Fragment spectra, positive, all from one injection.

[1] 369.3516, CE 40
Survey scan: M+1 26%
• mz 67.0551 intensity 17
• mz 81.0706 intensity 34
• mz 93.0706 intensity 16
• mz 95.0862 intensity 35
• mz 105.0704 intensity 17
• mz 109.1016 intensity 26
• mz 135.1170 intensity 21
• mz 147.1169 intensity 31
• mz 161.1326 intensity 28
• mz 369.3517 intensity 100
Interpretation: Small ions: 109.1016 C8H13+, 105.0704 C8H9+, 95.0862 C7H11+, 93.0706 C7H9+, 81.0706 C6H9+, 67.0551 C5H7+. Retention time: 12.2 min.

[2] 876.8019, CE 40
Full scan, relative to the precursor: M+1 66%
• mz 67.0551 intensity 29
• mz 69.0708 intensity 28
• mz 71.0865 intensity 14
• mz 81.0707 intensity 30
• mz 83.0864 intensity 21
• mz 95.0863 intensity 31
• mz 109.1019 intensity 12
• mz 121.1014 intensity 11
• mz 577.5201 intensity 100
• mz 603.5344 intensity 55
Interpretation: Composition C55H106NO6+; not identified further. Likely class: Glycerolipids. Retention time: 12.1 min.
Peaks:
- m/z 67.0551 C5H7+
- m/z 69.0708 C5H9+
- m/z 71.0865 C5H11+
- m/z 81.0707 C6H9+
- m/z 83.0864 C6H11+
- m/z 95.0863 C7H11+
- m/z 109.1019 C8H13+
- m/z 121.1014 C9H13+

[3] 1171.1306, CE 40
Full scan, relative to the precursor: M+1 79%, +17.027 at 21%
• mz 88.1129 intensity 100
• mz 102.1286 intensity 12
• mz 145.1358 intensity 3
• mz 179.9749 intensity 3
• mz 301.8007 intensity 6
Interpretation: Small ions: 102.1286 C6H16N+, 88.1129 C5H14N+. Retention time: 12.3 min.

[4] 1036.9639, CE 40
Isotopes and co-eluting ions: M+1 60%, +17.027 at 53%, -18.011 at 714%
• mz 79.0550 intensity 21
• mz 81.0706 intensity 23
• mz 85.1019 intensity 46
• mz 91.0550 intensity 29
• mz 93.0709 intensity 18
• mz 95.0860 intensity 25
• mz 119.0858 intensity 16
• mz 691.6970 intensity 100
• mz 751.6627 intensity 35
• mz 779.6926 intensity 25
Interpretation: Small ions: 119.0858 C9H11+, 95.0860 C7H11+, 93.0709 C7H9+, 91.0550 C7H7+, 85.1019 C6H13+, 81.0706 C6H9+, 79.0550 C6H7+. Often a marker: 91.0550 (benzyl or tropylium); isomers are possible. Retention time: 12.2 min.

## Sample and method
Sample origin: Homo sapiens
Acquired on: Thermo Q Exactive HF hybrid Orbitrap
Time: 4 days
Treatment: mock infection (DMEM only)
Strain: A549
Material: A549 cells
Dataset: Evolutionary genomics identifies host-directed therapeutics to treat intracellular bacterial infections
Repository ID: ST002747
